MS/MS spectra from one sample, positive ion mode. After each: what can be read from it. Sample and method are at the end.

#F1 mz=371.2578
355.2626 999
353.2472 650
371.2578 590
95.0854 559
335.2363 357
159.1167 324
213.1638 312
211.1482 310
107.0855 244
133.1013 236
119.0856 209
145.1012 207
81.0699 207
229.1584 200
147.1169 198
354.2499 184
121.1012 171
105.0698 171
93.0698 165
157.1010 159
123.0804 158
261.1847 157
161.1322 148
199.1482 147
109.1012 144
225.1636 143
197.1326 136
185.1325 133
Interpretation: Ion formula C24H35O3+; adduct and structure open. Likely class: Steroids and steroid derivatives. Observed at 3.6 min.
Peak assignments: m/z 81.0699 C6H9+; m/z 93.0698 C7H9+; m/z 95.0854 C7H11+; m/z 105.0698 C8H9+; m/z 107.0855 C8H11+; m/z 109.1012 C8H13+; m/z 119.0856 C9H11+; m/z 121.1012 C9H13+; m/z 123.0804 C8H11O+; m/z 133.1013 C10H13+; m/z 145.1012 C11H13+; m/z 147.1169 C11H15+; m/z 157.1010 C12H13+; m/z 159.1167 C12H15+; m/z 161.1322 C12H17+; m/z 185.1325 C14H17+; m/z 197.1326 C15H17+; m/z 199.1482 C15H19+; m/z 211.1482 C16H19+; m/z 213.1638 C16H21+; m/z 225.1636 C17H21+; m/z 229.1584 C16H21O+; m/z 261.1847 C17H25O2+; m/z 335.2363 C24H31O+ loss of 2 H2O; m/z 353.2472 C24H33O2+ loss of H2O; m/z 371.2578 C24H35O3+ precursor

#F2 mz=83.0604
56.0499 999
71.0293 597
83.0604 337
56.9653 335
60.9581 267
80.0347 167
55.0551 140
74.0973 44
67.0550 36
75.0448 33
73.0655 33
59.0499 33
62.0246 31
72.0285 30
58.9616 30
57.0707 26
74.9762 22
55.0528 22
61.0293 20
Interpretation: Ion formula C4H7N2+; adduct and structure open. A better scan would help confirm this. Observed at 3.6 min.

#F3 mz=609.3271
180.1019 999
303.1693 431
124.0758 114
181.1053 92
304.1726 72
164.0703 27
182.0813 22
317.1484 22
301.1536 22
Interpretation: Ion formula probably C33H45N4O7+. Likely class: Tetrapyrroles and derivatives. Observed at 3.6 min.
Peak assignments: m/z 124.0758 C7H10NO+; m/z 180.1019 C10H14NO2+; m/z 303.1693 C17H23N2O3+

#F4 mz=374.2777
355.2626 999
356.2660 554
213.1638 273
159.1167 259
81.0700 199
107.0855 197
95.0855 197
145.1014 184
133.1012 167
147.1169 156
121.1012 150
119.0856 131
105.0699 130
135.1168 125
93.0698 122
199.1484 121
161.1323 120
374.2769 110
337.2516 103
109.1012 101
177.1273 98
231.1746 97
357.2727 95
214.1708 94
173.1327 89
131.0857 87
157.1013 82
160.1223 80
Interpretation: Ion formula C24H37O3+; adduct and structure open. The selected precursor is its M+1 isotope peak. Observed at 3.6 min.

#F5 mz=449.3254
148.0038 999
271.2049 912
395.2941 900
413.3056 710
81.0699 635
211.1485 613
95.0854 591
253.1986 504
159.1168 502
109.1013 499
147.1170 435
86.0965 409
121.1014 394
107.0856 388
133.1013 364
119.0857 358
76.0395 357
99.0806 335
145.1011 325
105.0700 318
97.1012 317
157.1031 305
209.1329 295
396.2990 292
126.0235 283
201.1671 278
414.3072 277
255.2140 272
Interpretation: Neutral losses: 2 H2O to 413.3056, 3 H2O to 395.2941. Small ions: 159.1168 C12H15+, 147.1170 C11H15+, 145.1011 C11H13+, 133.1013 C10H13+, 121.1014 C9H13+, 119.0857 C9H11+, 109.1013 C8H13+, 107.0856 C8H11+, 105.0700 C8H9+, 97.1012 C7H13+, 95.0854 C7H11+, 86.0965 C5H12N+, 81.0699 C6H9+, 76.0395 C2H6NO2+. Often a marker: 86.0965 (leucine or isoleucine immonium); isomers are possible. Observed at 3.6 min.

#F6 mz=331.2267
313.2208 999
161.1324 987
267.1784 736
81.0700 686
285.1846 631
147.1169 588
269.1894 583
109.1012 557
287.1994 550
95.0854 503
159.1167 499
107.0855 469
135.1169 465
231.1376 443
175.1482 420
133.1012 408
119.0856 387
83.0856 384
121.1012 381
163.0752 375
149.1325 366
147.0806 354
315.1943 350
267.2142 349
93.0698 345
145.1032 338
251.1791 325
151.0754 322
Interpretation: Neutral losses: C2H6O to 285.1846. Small ions: 161.1324 C12H17+, 159.1167 C12H15+, 149.1325 C11H17+, 147.1169 C11H15+, 135.1169 C10H15+, 133.1012 C10H13+, 121.1012 C9H13+, 119.0856 C9H11+, 109.1012 C8H13+, 107.0855 C8H11+, 95.0854 C7H11+, 93.0698 C7H9+, 83.0856 C6H11+, 81.0700 C6H9+. Observed at 3.6 min.

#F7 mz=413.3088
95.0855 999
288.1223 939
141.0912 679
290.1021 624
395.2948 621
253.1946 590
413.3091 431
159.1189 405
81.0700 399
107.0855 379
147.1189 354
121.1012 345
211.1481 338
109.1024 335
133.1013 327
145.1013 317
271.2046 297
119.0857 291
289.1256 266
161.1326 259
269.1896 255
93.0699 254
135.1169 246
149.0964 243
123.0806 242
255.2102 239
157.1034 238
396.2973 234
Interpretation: Small ions: 161.1326 C12H17+, 145.1013 C11H13+, 135.1169 C10H15+, 133.1013 C10H13+, 121.1012 C9H13+, 119.0857 C9H11+, 107.0855 C8H11+, 95.0855 C7H11+, 93.0699 C7H9+, 81.0700 C6H9+. Observed at 3.7 min.

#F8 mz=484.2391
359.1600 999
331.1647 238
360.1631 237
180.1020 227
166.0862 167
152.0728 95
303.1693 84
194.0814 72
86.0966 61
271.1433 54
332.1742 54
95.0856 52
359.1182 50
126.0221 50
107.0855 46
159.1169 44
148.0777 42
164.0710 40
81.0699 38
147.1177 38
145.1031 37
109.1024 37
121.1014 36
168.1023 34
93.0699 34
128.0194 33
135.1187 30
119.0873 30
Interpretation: Small ions: 95.0856 C7H11+, 86.0966 C5H12N+. Observed at 3.7 min.

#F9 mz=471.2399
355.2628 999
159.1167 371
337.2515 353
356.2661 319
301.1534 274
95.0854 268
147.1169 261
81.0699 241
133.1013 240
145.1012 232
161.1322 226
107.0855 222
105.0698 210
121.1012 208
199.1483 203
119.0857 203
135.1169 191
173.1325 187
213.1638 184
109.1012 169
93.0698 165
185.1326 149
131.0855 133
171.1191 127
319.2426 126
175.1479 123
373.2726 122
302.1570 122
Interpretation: Ion formula probably C24H39O7S+. Likely class: Steroids and steroid derivatives. Observed at 3.7 min.
Peak assignments: m/z 81.0699 C6H9+; m/z 93.0698 C7H9+; m/z 95.0854 C7H11+; m/z 105.0698 C8H9+; m/z 107.0855 C8H11+; m/z 109.1012 C8H13+; m/z 119.0857 C9H11+; m/z 121.1012 C9H13+; m/z 131.0855 C10H11+; m/z 133.1013 C10H13+; m/z 135.1169 C10H15+; m/z 145.1012 C11H13+; m/z 147.1169 C11H15+; m/z 159.1167 C12H15+; m/z 161.1322 C12H17+; m/z 171.1191 C10H19S+; m/z 173.1325 C13H17+; m/z 175.1479 C13H19+; m/z 185.1326 C14H17+; m/z 199.1483 C15H19+; m/z 213.1638 C16H21+; m/z 373.2726 C24H37O3+ loss of H2O4S

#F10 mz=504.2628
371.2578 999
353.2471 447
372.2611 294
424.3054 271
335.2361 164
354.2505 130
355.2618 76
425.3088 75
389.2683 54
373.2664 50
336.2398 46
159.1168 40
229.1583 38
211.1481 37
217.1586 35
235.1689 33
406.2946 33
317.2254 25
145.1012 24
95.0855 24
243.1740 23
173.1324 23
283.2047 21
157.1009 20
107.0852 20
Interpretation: Ion formula probably C24H42NO8S+. Observed at 3.7 min.

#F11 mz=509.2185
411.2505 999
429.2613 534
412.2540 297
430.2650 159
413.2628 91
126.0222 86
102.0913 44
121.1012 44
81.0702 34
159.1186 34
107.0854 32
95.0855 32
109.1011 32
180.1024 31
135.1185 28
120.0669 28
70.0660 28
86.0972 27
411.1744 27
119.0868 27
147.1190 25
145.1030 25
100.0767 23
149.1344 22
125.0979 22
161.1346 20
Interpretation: C24H38NaO8S+; most likely C24H38O8S as [M+Na]+. No structure assigned. Likely class: Steroids and steroid derivatives. A better scan would help confirm this. Observed at 3.7 min.
Peak assignments: m/z 121.1012 C9H13+; m/z 411.2505 C24H36NaO4+ loss of H2O4S; m/z 429.2613 C24H38NaO5+ loss of SO3

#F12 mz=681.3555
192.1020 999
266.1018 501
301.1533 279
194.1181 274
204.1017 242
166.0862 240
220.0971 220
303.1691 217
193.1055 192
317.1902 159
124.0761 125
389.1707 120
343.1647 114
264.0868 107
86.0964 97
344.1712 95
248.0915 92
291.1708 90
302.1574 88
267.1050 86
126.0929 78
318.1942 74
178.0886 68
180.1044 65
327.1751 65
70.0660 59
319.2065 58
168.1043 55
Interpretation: Small ions: 86.0964 C5H12N+, 70.0660 C4H8N+. Observed at 3.7 min.

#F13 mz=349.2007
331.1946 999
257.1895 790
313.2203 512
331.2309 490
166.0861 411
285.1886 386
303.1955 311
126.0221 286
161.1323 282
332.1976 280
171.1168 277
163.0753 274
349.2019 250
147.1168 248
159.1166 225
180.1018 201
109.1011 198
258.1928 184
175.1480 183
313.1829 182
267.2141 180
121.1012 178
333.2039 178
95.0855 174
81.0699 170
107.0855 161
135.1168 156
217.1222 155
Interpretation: C20H29O5+; most likely C20H28O5 as [M+H]+. No structure assigned. A better scan would help confirm this. Observed at 3.7 min.
Peak assignments: m/z 81.0699 C6H9+; m/z 95.0855 C7H11+; m/z 107.0855 C8H11+; m/z 109.1011 C8H13+; m/z 121.1012 C9H13+; m/z 135.1168 C10H15+; m/z 147.1168 C11H15+; m/z 159.1166 C12H15+; m/z 161.1323 C12H17+; m/z 163.0753 C10H11O2+; m/z 171.1168 C13H15+; m/z 175.1480 C13H19+; m/z 217.1222 C14H17O2+; m/z 257.1895 C18H25O+ loss of C2H4O4; m/z 303.1955 C19H27O3+ loss of CH2O2; m/z 349.2019 C20H29O5+ precursor
Ranked candidates for C20H28O5 [M+H]+: Gibberellin A14, C=C1CC23CC1CCC2C1(C)CCC(O)C(C)(C(=O)O)C1C3C(=O)O (20%); something else (80%)

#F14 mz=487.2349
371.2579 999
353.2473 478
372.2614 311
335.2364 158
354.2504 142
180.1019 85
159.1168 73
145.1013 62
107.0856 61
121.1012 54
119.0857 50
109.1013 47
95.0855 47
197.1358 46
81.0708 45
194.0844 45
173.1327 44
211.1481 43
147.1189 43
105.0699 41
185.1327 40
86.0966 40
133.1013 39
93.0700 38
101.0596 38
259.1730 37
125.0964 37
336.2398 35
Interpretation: Ion formula probably C24H39O8S+. A better scan would help confirm this. Much of the strong signal is not assigned to this ion. Observed at 3.7 min.

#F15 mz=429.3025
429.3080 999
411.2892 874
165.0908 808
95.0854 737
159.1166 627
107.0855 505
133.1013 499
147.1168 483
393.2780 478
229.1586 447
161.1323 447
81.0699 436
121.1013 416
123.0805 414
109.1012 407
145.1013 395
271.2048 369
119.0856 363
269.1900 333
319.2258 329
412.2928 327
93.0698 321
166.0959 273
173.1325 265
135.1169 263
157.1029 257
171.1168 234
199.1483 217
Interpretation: Tentative formulas, best first: C27H41O4+ (96% of fragment height). Assuming C27H41O4+: main product ions: 411.2892 C27H39O3+, 393.2780 C27H37O2+, 319.2258 C20H31O3+, 271.2048 C19H27O+, 269.1900 C19H25O+, 229.1586 C16H21O+, 199.1483 C15H19+, 173.1325 C13H17+, 171.1168 C13H15+, 165.0908 C10H13O2+, 161.1323 C12H17+, 159.1166 C12H15+, 147.1168 C11H15+, 145.1013 C11H13+, 135.1169 C10H15+, 133.1013 C10H13+, 123.0805 C8H11O+, 121.1013 C9H13+, 119.0856 C9H11+, 109.1012 C8H13+, 107.0855 C8H11+, 95.0854 C7H11+, 93.0698 C7H9+, 81.0699 C6H9+. Observed at 3.7 min.

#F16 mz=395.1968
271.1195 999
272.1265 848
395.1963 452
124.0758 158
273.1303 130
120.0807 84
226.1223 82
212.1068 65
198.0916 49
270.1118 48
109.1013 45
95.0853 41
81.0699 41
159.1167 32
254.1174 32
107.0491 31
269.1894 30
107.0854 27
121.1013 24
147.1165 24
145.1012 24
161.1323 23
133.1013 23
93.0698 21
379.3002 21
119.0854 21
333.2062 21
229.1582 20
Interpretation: Ion formula probably C23H27N2O4+. Observed at 3.7 min.
Peak assignments: m/z 81.0699 C6H9+; m/z 95.0853 C7H11+; m/z 109.1013 C8H13+; m/z 120.0807 C8H10N+; m/z 124.0758 C7H10NO+; m/z 198.0916 C13H12NO+; m/z 212.1068 C14H14NO+; m/z 226.1223 C15H16NO+; m/z 270.1118 C16H16NO3+; m/z 271.1195 C16H17NO3+•; m/z 272.1265 C16H18NO3+; m/z 395.1963 C23H27N2O4+ precursor

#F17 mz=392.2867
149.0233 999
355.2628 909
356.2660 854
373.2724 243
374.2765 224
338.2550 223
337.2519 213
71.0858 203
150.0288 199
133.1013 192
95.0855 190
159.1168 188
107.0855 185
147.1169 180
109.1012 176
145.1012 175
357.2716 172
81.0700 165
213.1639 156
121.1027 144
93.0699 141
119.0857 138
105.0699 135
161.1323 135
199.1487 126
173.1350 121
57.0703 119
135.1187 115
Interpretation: Ion formula C24H39O4+; adduct and structure open. The selected precursor is its M+1 isotope peak. Observed at 3.7 min.

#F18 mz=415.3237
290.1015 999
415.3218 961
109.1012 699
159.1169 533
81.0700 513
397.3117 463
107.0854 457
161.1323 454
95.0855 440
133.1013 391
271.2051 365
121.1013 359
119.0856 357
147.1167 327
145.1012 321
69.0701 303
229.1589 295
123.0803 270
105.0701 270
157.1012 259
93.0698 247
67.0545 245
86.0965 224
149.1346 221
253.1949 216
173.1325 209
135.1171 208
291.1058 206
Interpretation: Neutral losses: H2O to 397.3117. Small ions: 173.1325 C13H17+, 161.1323 C12H17+, 159.1169 C12H15+, 157.1012 C12H13+, 147.1167 C11H15+, 145.1012 C11H13+, 135.1171 C10H15+, 133.1013 C10H13+, 121.1013 C9H13+, 119.0856 C9H11+, 109.1012 C8H13+, 107.0854 C8H11+, 105.0701 C8H9+, 95.0855 C7H11+, 93.0698 C7H9+, 86.0965 C5H12N+, 81.0700 C6H9+, 69.0701 C5H9+, 67.0545 C5H7+. Often a marker: 86.0965 (leucine or isoleucine immonium); isomers are possible. Observed at 3.7 min.

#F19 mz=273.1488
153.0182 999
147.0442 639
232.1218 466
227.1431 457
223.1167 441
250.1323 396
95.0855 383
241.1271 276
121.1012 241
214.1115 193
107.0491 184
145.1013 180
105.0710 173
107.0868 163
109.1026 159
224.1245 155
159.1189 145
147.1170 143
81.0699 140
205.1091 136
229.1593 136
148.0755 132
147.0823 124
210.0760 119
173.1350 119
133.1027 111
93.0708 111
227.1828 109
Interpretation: Ion formula probably C17H21O3+. Observed at 3.7 min.

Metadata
Species: Mus musculus
Acquired on: Q-Exactive
Preparation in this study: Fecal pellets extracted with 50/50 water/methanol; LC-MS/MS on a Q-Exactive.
Treatment: intermittent hypoxia (IHH)
Material: feces
Latitude and longitude as deposited: 32.84 N, 117.26 W
Medium: high-fat diet
Extract: 50/50 water/methanol
Dose: 8 weeks
Cage: 2
Time: collection 7
Setting: In chamber
Genotype: LDLR knockout
Dataset: Mouse Fecal Metabolites
MassIVE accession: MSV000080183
